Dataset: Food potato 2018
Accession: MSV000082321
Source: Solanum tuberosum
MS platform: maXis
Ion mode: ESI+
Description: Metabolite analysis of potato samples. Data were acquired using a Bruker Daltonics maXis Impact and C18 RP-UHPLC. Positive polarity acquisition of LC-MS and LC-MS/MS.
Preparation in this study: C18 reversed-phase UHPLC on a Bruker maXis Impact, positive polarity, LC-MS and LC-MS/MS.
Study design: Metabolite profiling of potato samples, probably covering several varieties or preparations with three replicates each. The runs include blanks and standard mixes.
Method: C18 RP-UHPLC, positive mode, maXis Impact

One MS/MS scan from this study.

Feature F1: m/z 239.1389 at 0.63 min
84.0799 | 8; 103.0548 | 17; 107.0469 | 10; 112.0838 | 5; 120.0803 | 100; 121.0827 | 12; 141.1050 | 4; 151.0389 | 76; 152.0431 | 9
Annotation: Best ion formula, uncertain: C12H19N2O3+. This ion alone may not settle the call.
Peak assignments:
- 84.0799 C5H10N+
- 103.0548 C8H7+
- 151.0389 C8H7O3+ loss of C4H12N2
